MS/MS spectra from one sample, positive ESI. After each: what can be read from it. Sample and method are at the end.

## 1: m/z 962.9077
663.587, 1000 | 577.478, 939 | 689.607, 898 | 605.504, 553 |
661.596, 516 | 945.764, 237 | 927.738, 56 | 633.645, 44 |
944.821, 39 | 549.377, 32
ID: Ion formula probably C61H120NO6+. A better scan would help confirm this. Some main peaks are unassigned, so the spectrum may be mixed. Retention time: 29.7 min.

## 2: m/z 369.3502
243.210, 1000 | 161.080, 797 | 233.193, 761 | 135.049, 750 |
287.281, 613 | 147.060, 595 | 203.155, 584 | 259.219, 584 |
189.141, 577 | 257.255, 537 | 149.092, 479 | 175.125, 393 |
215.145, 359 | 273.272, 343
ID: Ion formula probably C27H45+. Some main peaks are unassigned, so the spectrum may be mixed. Retention time: 29.7 min.

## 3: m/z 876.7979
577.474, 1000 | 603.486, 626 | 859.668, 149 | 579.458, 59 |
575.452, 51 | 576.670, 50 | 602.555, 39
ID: The ion is C55H106NO6+. A better scan would help confirm this. Retention time: 29.7 min.

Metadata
Instrument: LTQ Velos ETD
Study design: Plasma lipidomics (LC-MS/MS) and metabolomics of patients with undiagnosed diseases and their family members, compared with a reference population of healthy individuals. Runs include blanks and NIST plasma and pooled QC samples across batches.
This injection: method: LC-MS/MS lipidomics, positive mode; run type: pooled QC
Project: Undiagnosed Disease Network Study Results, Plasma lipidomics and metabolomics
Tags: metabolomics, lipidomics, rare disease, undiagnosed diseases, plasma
